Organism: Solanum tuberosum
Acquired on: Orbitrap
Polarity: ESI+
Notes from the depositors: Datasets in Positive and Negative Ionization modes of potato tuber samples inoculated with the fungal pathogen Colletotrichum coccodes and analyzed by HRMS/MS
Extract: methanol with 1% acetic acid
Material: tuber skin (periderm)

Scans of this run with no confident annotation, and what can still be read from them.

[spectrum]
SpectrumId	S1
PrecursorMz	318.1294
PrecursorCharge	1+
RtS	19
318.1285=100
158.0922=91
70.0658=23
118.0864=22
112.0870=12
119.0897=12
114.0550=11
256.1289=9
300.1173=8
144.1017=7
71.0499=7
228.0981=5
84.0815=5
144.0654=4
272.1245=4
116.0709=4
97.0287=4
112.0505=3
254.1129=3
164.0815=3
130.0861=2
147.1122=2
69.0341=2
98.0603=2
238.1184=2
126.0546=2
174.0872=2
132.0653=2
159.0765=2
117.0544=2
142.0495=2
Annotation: Candidate ion formulas, none certain: C12H20N3O7+, score 0.81; C16H20N3O2S+, score 0.17. If right, neutral C12H19N3O7, [M+H]+. Under C12H20N3O7+: fragments: 272.1245 C11H18N3O5+, 256.1289 C11H18N3O4+, 228.0981 C9H14N3O4+, 158.0922 C6H12N3O2+, 144.1017 C7H14NO2+, 144.0654 C6H10NO3+, 118.0864 C5H12NO2+, 116.0709 C5H10NO2+, 114.0550 C5H8NO2+, 112.0870 C5H10N3+, 97.0287 C5H5O2+, 84.0815 C5H10N+, 71.0499 C4H7O+, 70.0658 C4H8N+.

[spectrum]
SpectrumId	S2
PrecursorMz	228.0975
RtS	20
166.0972=100 (C8H12N3O+ (CH2O3 lost))
228.0974=96 (precursor)
70.0658=87 (C4H8N+)
114.0662=59 (C4H8N3O+)
138.1022=33 (C7H12N3+ (C2H2O4 lost))
84.0814=30 (C5H10N+)
169.0973=23 (C8H13N2O2+ (CHNO2 lost))
124.0951=19
71.0499=18 (C4H7O+)
210.1314=18
198.1321=16
85.0847=15
150.1109=14
69.0342=13 (C4H5O+)
123.0917=12 (C7H11N2+)
182.0926=12 (C8H12N3O2+ (CH2O2 lost))
86.0716=11 (C3H8N3+)
115.0391=9 (C5H7O3+)
184.1081=8 (C8H14N3O2+ (CO2 lost))
210.1120=7
210.0750=7
98.0602=7 (C5H8NO+)
154.0972=7 (C7H12N3O+ (C2H2O3 lost))
141.1020=6 (C7H13N2O+ (C2HNO3 lost))
136.0948=6
192.1210=6
69.0454=6 (C3H5N2+)
87.0446=5 (C4H7O2+)
168.1215=5
164.1265=5
130.0494=4 (C5H8NO3+ (C4H6N2O lost))
96.0443=4
184.0605=3
130.0354=3
72.0450=3
141.0652=3
Annotation: C9H14N3O4+; most likely C9H13N3O4 as [M+H]+. No structure assigned. (p = 0.82)

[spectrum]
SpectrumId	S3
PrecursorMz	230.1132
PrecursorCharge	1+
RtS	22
230.1136=100 (precursor)
198.0872=41 (C8H12N3O3+ (CH4O lost))
98.0604=41 (C5H8NO+)
86.0606=41 (C4H8NO+)
180.0765=30 (C8H10N3O2+ (CH6O2 lost))
74.0607=30 (C3H8NO+)
194.0809=30
100.0761=28 (C5H10NO+)
87.0445=21 (C4H7O2+)
97.0287=21 (C5H5O2+)
182.0800=20
114.0663=20 (C4H8N3O+)
111.0554=19 (C5H7N2O+)
212.0887=14
144.0764=11 (C5H10N3O2+ (C4H6O2 lost))
69.0342=11 (C4H5O+)
184.1082=9 (C8H14N3O2+ (CH2O2 lost))
70.0658=9 (C4H8N+)
200.1028=8 (C8H14N3O3+ (CH2O lost))
112.0507=7 (C4H6N3O+)
212.1084=6
194.0992=5
71.0498=5 (C4H7O+)
109.0285=5 (C6H5O2+)
172.0964=5 (C8H14NO3+ (CH2N2O lost))
84.0449=4 (C4H6NO+)
114.0912=4 (C6H12NO+)
137.0598=4 (C8H9O2+ (CH7N3O2 lost))
102.0550=4 (C4H8NO2+)
166.0855=3
81.0341=3 (C5H5O+)
85.0290=3 (C4H5O2+)
182.0919=3 (C8H12N3O2+ (CH4O2 lost))
115.0869=3 (C5H11N2O+)
72.0452=3 (C3H6NO+)
148.0948=3
Annotation: C9H16N3O4+; most likely C9H15N3O4 as [M+H]+. No structure assigned. (p = 0.83)

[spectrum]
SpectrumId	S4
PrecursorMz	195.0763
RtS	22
125.0709=100 (C6H9N2O+ (C3H2O2 lost))
195.0760=48 (precursor)
81.0705=35 (C6H9+)
67.0550=30 (C5H7+)
79.0548=30 (C6H7+)
153.0656=21 (C7H9N2O2+ (C2H2O lost))
97.0652=21 (C6H9O+ (C3H2N2O2 lost))
95.0495=18 (C6H7O+)
109.0649=14 (C7H9O+ (C2H2N2O2 lost))
91.0546=14 (C7H7+)
151.0752=12
93.0703=12 (C7H9+)
81.0342=11 (C5H5O+)
131.0853=10
105.0701=9 (C8H9+ (CH2N2O3 lost))
107.0494=9 (C7H7O+ (C2H4N2O2 lost))
70.0657=9 (C4H8N+)
69.0342=8 (C4H5O+)
55.0551=8 (C4H7+)
135.0801=7
139.0749=7 (C8H11O2+ (CN2O lost))
177.0901=6
121.0646=6 (C8H9O+ (CH2N2O2 lost))
69.0704=6 (C5H9+)
107.0856=5 (C8H11+ (CN2O3 lost))
57.0342=5 (C3H5O+)
83.0496=5 (C5H7O+)
97.0287=4 (C5H5O2+ (C4H6N2O lost))
71.0497=4 (C4H7O+)
149.0956=4
55.0185=4
119.0494=4
133.0644=4
53.0393=3
87.0444=3
85.0288=3
Annotation: Ion formula probably C9H11N2O3+. (p = 0.60)

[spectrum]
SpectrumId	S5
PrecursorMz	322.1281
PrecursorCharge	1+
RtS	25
160.0755=100 (C10H10NO+)
322.1281=61 (precursor)
142.0650=11 (C10H8N+)
144.0805=5 (C10H10N+)
85.0289=5 (C4H5O2+)
69.0342=3
Annotation: C16H20NO6+; most likely C16H19NO6 as [M+H]+. No structure assigned. (p = 0.86)

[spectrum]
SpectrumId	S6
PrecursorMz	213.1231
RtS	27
195.0762=100
185.1282=85 (C9H17N2O2+ (CO lost))
125.0709=75 (C6H9N2O+ (C4H8O2 lost))
79.0548=28 (C6H7+)
110.0966=23 (C7H12N+)
153.0655=22 (C7H9N2O2+ (C3H8O lost))
86.0969=21 (C5H12N+)
95.0496=20 (C6H7O+)
93.0703=16 (C7H9+)
81.0705=14 (C6H9+)
70.0658=14 (C4H8N+)
67.0550=13 (C5H7+)
213.1227=10 (precursor)
107.0495=8 (C7H7O+)
91.0547=8 (C7H7+)
139.1227=7 (C8H15N2+ (C2H2O3 lost))
100.0395=7 (C4H6NO2+)
55.0187=6 (C3H3O+)
109.0652=6 (C7H9O+)
69.0454=6 (C3H5N2+)
56.0503=6 (C3H6N+)
57.0344=5 (C3H5O+)
108.0812=5 (C7H10N+)
84.0814=4 (C5H10N+)
121.0648=4 (C8H9O+ (C2H8N2O2 lost))
68.0503=3
69.0707=3
102.0552=3
105.0700=3
126.1148=3
81.0340=3
82.0656=3
97.0653=3
83.0496=3
69.0341=2
139.0864=2
Annotation: C10H17N2O3+; most likely C10H16N2O3 as [M+H]+. No structure assigned. (p = 0.76)

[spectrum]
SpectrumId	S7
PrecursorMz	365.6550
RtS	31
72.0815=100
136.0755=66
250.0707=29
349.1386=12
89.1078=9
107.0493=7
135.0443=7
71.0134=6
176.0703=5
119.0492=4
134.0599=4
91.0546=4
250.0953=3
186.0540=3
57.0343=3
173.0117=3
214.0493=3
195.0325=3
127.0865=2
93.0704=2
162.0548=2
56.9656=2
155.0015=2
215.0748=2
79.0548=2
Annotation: Fragments with one fitting formula: 89.1078 C4H13N2+, 72.0815 C4H10N+, 71.0134 C3H3O2+.

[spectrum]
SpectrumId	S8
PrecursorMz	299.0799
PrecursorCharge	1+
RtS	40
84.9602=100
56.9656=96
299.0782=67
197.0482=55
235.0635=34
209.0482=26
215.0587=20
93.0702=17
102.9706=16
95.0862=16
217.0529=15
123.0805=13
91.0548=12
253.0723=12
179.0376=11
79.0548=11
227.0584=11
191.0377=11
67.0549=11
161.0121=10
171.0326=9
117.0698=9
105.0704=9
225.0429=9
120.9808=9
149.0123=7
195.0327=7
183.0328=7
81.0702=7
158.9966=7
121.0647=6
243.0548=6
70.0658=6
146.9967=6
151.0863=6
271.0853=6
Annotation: Likely calcium adduct ion: CaC13H18NO3Na+. (p = 0.61)

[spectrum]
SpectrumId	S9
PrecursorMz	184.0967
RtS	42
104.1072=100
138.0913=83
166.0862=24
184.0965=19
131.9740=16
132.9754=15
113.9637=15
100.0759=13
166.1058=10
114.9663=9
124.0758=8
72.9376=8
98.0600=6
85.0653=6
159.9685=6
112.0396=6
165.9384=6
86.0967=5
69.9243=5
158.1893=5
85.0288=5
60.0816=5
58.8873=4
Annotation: C9H14NO3+; most likely C9H13NO3 as [M+H]+. No structure assigned.

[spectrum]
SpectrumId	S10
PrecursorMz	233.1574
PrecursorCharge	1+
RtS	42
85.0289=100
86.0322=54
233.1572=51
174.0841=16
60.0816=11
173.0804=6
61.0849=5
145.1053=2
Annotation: Ion formula C11H22NO4+; adduct and structure open. What was isolated is the M+1 isotope of that ion. (p = 0.97)

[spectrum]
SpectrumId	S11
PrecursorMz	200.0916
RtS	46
154.0860=100 (C8H12NO2+ (CH2O2 lost))
126.0913=33 (C7H12NO+ (C2H2O3 lost))
146.9612=24
128.9507=23
200.0914=22 (precursor)
82.0656=11 (C5H8N+)
55.9352=9
153.9554=9
158.9612=7
135.9452=6
176.9715=5
84.0812=4 (C5H10N+)
114.9715=4
88.9687=4
140.0702=3
125.9610=3
172.0962=2
Annotation: Ion formula probably C9H14NO4+. (p = 0.86)

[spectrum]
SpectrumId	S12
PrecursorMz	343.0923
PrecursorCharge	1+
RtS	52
343.0913=100 (precursor)
160.0754=87 (C10H10NO+)
198.0394=83 (C8H8NO5+)
158.0598=65 (C10H8NO+)
152.0339=45 (C7H6NO3+)
146.0597=41 (C9H8NO+)
96.0448=37 (C5H6NO+)
130.0652=36 (C9H8N+)
110.0600=33 (C6H8NO+)
175.0860=32 (C10H11N2O+)
185.0706=31 (C11H9N2O+)
94.0290=31 (C5H4NO+)
125.0231=29 (C6H5O3+)
231.0765=28 (C12H11N2O3+)
275.0659=27 (C13H11N2O5+ (C4H4O lost))
132.0806=24 (C9H10N+)
166.0496=23 (C8H8NO3+)
253.0968=21 (C15H13N2O2+ (C2H2O4 lost))
299.1012=21 (C16H15N2O4+ (CO2 lost))
81.0340=21 (C5H5O+)
297.0852=20
120.0444=20 (C7H6NO+)
154.0498=18 (C7H8NO3+)
108.0447=18 (C6H6NO+)
132.0444=17 (C8H6NO+)
122.0599=12 (C7H8NO+)
136.0392=12 (C7H6NO2+)
124.0388=11 (C6H6NO2+)
97.0286=10 (C5H5O2+)
251.0811=10 (C15H11N2O2+ (C2H4O4 lost))
70.0657=9 (C4H8N+)
187.0851=8
93.0340=8 (C6H5O+)
118.0654=8 (C8H8N+)
205.0840=7
105.9920=6
Annotation: C17H15N2O6+; most likely C17H14N2O6 as [M+H]+. No structure assigned. (p = 0.82)

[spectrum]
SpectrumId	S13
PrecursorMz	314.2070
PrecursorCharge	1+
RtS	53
201.1230=100 (C9H17N2O3+)
84.0813=87 (C5H10N+)
126.0913=73 (C7H12NO+)
314.2079=58 (precursor)
86.0969=46 (C5H12N+)
103.0392=31 (C4H7O3+)
98.0968=29 (C6H12N+)
142.0861=24 (C7H12NO2+)
89.0601=24
297.1537=23
128.0707=13 (C6H10NO2+)
138.0911=13 (C8H12NO+)
87.0442=10 (C4H7O2+)
96.0813=9 (C6H10N+)
113.0592=7 (C6H9O2+)
70.0659=7 (C4H8N+)
258.1449=7 (C11H20N3O4+ (C4H8 lost))
133.0858=6
212.1404=6 (C10H18N3O2+)
153.1021=6 (C8H13N2O+)
177.1128=6
95.0490=5 (C6H7O+)
269.1591=5
143.1181=4 (C7H15N2O+)
129.0961=4
152.1448=4 (C10H18N+)
55.0550=4 (C4H7+)
Annotation: Ion formula probably C15H28N3O4+. (p = 0.63)

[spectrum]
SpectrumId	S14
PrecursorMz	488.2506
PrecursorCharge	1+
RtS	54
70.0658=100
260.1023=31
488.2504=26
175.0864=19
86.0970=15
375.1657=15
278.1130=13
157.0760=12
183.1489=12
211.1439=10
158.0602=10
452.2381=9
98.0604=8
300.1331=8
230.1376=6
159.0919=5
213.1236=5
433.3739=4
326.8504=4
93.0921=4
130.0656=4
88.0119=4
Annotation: Fragments with one fitting formula: 159.0919 C10H11N2+, 157.0760 C10H9N2+, 86.0970 C5H12N+, 70.0658 C4H8N+. Possible markers: 86.0970 (leucine or isoleucine immonium), 70.0658 (proline immonium).

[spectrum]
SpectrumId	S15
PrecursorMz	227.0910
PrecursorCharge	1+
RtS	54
167.0699=100 (C9H11O3+ (C2H4O2 lost))
125.0232=39 (C6H5O3+)
209.0803=25 (C11H13O4+ (H2O lost))
209.1281=17
191.0698=16 (C11H11O3+ (2 H2O lost))
69.0342=16 (C4H5O+)
125.0709=12
83.0133=11 (C4H3O2+)
141.0544=11 (C7H9O3+ (C4H6O2 lost))
227.0907=10 (precursor)
111.0442=9 (C6H7O2+)
83.0497=5 (C5H7O+)
70.0657=5
169.0491=5 (C8H9O4+ (C3H6O lost))
149.0592=4
194.0227=2
139.0748=2
Annotation: Tentatively Lunatinin E, CC(=O)CC(O)Cc1cc(O)c(C)c(=O)o1 (C11H14O5, [M+H]+). Likely class: Pyrans. (p = 0.62).
Structure candidates for C11H14O5 [M+H]+, most likely first: 0.62 Lunatinin E, CC(=O)CC(O)Cc1cc(O)c(C)c(=O)o1; 0.03 CC(=O)C(C)(O)Cc1cc(O)c(C)c(=O)o1 (in silico); 0.35 none of these

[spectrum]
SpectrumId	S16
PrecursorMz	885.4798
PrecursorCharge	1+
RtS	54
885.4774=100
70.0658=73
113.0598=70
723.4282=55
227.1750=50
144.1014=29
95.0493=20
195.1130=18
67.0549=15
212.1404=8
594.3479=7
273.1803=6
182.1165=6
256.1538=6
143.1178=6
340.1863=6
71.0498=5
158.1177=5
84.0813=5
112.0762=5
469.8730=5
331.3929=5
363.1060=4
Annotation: Neutral losses: C6H10O5 to 723.4282. Fragments with one fitting formula: 84.0813 C5H10N+, 70.0658 C4H8N+, 67.0549 C5H7+. Possible markers: 70.0658 (proline immonium).
